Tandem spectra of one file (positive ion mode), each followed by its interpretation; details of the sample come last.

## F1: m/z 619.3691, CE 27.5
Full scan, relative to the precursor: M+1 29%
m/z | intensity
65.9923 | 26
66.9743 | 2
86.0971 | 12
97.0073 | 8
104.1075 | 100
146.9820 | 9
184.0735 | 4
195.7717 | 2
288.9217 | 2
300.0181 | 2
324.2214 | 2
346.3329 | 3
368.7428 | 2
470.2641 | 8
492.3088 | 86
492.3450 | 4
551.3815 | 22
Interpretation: By mass alone: 104.1075 C5H14NO+, 86.0971 C5H12N+. Possible markers: 104.1075 (choline). Formula: undetermined. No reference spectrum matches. tR 3.3 min.

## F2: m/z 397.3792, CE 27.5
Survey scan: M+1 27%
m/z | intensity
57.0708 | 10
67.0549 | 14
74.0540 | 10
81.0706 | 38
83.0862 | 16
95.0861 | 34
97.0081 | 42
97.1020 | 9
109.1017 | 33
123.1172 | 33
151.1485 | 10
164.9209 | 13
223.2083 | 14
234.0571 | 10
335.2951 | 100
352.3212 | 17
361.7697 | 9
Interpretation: Losses from the precursor: C2H7N to 352.3212. By mass alone: 151.1485 C11H19+, 123.1172 C9H15+, 109.1017 C8H13+, 95.0861 C7H11+, 83.0862 C6H11+, 67.0549 C5H7+. Formula: undetermined. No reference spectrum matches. tR 3.4 min.

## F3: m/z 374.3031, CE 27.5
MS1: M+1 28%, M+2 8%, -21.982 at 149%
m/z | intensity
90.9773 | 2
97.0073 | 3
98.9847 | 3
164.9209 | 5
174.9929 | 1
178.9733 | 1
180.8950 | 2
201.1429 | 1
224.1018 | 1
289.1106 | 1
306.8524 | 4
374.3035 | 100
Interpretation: Composition C22H41NNaO2+; not identified further. Another ion of the same compound would help confirm this. tR 3.4 min.

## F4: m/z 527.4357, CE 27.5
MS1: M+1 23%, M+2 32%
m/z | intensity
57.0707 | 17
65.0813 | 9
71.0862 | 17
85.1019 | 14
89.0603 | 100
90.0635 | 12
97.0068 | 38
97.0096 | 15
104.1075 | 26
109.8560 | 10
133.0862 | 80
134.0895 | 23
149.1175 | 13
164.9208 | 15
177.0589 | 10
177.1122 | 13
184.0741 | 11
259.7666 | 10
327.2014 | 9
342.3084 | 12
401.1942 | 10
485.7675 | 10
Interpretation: Composition C27H60NO8+; not identified further. Likely class: Organooxygen compounds. What was isolated is the M+1 isotope of that ion. tR 3.6 min.

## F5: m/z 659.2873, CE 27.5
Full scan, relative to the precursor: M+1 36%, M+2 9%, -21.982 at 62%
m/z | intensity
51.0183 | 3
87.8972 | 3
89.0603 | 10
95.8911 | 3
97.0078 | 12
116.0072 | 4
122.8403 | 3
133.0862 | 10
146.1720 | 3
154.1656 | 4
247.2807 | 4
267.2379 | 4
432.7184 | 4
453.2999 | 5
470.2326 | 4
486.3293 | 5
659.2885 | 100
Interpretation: Best ion formula, uncertain: C33H50NaO8P2+. Another ion of the same compound would help confirm this. tR 3.7 min.

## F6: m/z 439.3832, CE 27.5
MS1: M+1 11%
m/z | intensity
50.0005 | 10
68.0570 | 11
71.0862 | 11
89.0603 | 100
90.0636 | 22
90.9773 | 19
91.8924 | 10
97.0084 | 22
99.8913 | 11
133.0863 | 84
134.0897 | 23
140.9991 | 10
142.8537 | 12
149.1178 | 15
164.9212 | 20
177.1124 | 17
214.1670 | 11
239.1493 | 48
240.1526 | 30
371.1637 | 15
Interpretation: Ion C23H52NO6+, likely [M+NH4]+ of C23H48O6; structure open. Likely class: Organooxygen compounds. What was isolated is the M+1 isotope of that ion. tR 3.8 min.

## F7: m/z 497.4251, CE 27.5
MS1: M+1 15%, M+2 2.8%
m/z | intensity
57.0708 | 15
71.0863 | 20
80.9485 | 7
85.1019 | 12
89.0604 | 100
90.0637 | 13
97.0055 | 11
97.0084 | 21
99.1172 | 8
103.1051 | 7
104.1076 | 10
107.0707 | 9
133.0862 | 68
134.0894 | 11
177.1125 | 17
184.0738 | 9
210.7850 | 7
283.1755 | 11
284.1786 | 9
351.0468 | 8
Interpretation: Ion C26H58NO7+, likely [M+NH4]+ of C26H54O7; structure open. What was isolated is the M+1 isotope of that ion. tR 4.3 min.

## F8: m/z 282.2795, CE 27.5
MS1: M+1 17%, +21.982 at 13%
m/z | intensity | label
57.0708 | 32 | C4H9+
69.0706 | 32 | C5H9+
71.0863 | 19 | C5H11+
81.0706 | 23 | C6H9+
83.0862 | 41 | C6H11+ loss of C12H25NO
95.0862 | 17 | C7H11+ loss of C11H25NO
97.0064 | 16 | 
97.1018 | 40 | C7H13+ loss of C11H23NO
100.0764 | 14 | C5H10NO+ loss of C13H26
109.1017 | 18 | C8H13+ loss of C10H23NO
111.1174 | 33 | C8H15+ loss of C10H21NO
114.0919 | 31 | C6H12NO+ loss of C12H24
121.1016 | 15 | C9H13+ loss of C9H23NO
128.1075 | 13 | C7H14NO+ loss of C11H22
135.1172 | 24 | C10H15+ loss of C8H21NO
149.1331 | 26 | C11H17+ loss of C7H19NO
156.1388 | 13 | C9H18NO+ loss of C9H18
163.1485 | 13 | 
164.9209 | 53 | 
247.2424 | 47 | C18H31+ loss of H2O + NH3
265.2534 | 24 | C18H33O+ loss of NH3
282.2798 | 100 | C18H36NO+ precursor
Interpretation: Composition C18H36NO+; not identified further. Likely class: Fatty Acyls. tR 4.6 min.

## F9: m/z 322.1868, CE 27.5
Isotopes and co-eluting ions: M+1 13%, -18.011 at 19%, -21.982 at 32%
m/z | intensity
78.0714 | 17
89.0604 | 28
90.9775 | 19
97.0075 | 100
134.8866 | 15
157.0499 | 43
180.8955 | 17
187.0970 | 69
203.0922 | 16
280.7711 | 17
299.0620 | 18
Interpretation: By mass alone: 89.0604 C4H9O2+. Possible markers: 89.0604 (polyethylene glycol unit). Formula: undetermined. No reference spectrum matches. tR 5.0 min.

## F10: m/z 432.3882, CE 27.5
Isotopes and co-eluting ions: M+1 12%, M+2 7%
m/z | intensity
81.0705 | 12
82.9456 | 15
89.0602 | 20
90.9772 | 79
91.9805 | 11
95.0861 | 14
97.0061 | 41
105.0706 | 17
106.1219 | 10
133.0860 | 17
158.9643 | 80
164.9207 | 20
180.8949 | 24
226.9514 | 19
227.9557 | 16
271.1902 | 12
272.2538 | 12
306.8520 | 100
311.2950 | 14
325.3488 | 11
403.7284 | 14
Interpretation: By mass alone: 133.0860 C6H13O3+, 105.0706 C8H9+, 95.0861 C7H11+, 89.0602 C4H9O2+, 81.0705 C6H9+. Possible markers: 133.0860 (polyethylene glycol unit), 89.0602 (polyethylene glycol unit). Formula: undetermined. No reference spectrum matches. tR 5.1 min.

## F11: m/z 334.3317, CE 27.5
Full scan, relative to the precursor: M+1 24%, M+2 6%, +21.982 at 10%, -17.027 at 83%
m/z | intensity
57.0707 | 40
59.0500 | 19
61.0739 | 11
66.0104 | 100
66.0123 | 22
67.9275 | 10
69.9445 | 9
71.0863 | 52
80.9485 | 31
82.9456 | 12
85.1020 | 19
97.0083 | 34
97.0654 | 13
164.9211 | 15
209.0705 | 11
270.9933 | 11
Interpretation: Composition C19H44NO3+; not identified further. Another ion of the same compound would help confirm this. tR 5.3 min.

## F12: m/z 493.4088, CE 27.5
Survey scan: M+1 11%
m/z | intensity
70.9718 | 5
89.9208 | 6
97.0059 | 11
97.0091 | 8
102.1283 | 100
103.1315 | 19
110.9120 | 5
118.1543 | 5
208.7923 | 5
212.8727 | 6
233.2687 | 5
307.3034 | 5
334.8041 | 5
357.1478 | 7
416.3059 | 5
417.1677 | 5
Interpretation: Best ion formula, uncertain: C30H54NO4+. What was isolated is the M+1 isotope of that ion. tR 5.7 min.

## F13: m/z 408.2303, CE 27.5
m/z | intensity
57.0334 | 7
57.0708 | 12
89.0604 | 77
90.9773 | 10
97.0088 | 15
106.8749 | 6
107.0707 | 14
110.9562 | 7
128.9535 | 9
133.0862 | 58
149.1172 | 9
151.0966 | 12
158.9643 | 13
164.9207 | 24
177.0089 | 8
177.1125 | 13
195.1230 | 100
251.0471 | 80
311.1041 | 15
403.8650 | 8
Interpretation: By mass alone: 151.0966 C6H15O4+, 149.1172 C7H17O3+, 133.0862 C6H13O3+, 107.0707 C4H11O3+, 89.0604 C4H9O2+, 57.0334 C3H5O+. Possible markers: 133.0862 (polyethylene glycol unit), 89.0604 (polyethylene glycol unit). Formula: undetermined. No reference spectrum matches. The spectrum may be mixed. tR 6.6 min.

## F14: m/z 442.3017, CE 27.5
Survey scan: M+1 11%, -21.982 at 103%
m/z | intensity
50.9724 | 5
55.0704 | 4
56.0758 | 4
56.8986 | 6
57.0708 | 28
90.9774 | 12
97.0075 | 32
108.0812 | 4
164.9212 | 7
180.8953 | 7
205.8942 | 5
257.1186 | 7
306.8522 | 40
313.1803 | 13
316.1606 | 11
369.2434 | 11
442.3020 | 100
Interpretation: Composition C26H42NaO4+; not identified further. What was isolated is the M+1 isotope of that ion. tR 6.8 min.

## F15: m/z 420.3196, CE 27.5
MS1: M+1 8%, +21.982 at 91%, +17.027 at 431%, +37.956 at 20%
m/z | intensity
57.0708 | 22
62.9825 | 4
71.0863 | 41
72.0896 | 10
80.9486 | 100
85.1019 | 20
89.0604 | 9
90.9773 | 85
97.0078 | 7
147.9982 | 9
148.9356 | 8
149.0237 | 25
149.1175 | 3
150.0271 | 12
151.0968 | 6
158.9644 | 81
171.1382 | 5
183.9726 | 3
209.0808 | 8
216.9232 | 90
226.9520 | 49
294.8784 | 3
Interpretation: Composition C26H43O4+; not identified further. What was isolated is the M+1 isotope of that ion. tR 6.9 min.

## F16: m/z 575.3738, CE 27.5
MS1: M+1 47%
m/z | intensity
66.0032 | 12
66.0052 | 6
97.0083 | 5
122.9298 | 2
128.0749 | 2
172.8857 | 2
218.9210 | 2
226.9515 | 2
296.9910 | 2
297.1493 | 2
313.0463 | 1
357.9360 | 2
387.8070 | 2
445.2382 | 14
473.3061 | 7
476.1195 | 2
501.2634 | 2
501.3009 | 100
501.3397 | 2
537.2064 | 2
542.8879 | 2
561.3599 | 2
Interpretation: Tentative formulas, best first: C37H51O5+ (score 0.43, explains 44%). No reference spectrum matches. tR 7.1 min.

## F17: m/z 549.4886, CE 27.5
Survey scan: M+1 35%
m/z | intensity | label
55.0551 | 15 | C4H7+
57.0707 | 59 | C4H9+
66.0761 | 11 | 
66.0776 | 87 | 
67.0550 | 33 | C5H7+
69.0707 | 59 | C5H9+
71.0863 | 78 | C5H11+
81.0706 | 81 | C6H9+
83.0862 | 75 | C6H11+
85.1019 | 38 | C6H13+
93.0705 | 11 | C7H9+
95.0861 | 78 | C7H11+
97.0065 | 24 | 
97.1018 | 60 | C7H13+
109.1017 | 50 | C8H13+
111.1172 | 23 | C8H15+
121.1015 | 24 | C9H13+
123.1172 | 32 | C9H15+
135.1173 | 41 | C10H15+
137.1328 | 20 | C10H17+
237.2220 | 21 | C16H29O+
549.4888 | 100 | C35H65O4+ precursor
Interpretation: Composition C35H65O4+; not identified further. tR 8.0 min.

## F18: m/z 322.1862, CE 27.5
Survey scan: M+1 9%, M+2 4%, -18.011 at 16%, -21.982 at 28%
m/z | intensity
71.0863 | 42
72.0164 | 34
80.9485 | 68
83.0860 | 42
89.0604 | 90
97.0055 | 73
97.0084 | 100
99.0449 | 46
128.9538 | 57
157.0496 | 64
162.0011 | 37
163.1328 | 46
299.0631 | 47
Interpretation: Best ion formula, uncertain: C14H28NO7+. This spectrum alone may not be enough to confirm it. Much of the strong signal is not assigned to this ion. tR 8.8 min.

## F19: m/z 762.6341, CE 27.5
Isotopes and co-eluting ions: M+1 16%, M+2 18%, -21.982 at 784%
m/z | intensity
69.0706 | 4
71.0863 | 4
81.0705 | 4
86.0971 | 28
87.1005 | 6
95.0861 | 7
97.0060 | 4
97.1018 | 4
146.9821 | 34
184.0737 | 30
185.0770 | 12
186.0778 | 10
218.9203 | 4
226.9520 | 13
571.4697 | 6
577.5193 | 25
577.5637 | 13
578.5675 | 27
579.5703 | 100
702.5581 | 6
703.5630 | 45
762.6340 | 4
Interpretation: By mass alone: 95.0861 C7H11+, 86.0971 C5H12N+. Formula: undetermined. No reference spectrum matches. tR 9.9 min.

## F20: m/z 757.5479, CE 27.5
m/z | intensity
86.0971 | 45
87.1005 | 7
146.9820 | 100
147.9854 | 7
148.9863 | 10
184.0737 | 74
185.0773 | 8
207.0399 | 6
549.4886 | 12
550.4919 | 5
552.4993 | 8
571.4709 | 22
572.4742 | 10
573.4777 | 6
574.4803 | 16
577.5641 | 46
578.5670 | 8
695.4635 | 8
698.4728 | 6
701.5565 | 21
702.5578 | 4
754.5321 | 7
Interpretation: Best ion formula, uncertain: C41H78N2O8P+. Another ion of the same compound would help confirm this. The spectrum may be mixed. tR 9.9 min.

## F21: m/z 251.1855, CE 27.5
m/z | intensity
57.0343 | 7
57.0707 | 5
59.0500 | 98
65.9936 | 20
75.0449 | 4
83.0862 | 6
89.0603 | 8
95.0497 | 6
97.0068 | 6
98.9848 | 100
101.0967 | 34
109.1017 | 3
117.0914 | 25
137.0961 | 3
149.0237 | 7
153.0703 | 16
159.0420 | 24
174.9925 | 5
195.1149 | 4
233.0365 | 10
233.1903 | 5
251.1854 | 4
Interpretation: Ion C12H27O5+, likely [M+H]+ of C12H26O5; structure open. The spectrum may be mixed. tR 10.3 min.

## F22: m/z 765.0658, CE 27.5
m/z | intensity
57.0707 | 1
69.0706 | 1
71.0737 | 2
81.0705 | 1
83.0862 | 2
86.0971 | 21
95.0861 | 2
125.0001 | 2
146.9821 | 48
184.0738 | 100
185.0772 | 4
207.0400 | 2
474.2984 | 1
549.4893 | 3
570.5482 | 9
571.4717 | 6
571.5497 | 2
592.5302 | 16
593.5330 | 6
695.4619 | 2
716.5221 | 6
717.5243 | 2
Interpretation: Reads as multiply charged ion. Another ion of the same compound would help confirm this. The spectrum may be mixed. tR 10.5 min.

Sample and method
Sample origin: Homo sapiens
Acquired on: Thermo Q Exactive Orbitrap
Study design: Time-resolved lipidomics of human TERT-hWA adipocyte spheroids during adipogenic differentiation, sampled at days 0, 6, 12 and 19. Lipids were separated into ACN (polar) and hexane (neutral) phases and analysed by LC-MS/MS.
Treatment: adipogenic differentiation cocktail
Method: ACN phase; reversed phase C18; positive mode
Time: day 12
Strain: TERT-hWA
Extract: ACN phase
Material: Adipocyte spheroids
Title: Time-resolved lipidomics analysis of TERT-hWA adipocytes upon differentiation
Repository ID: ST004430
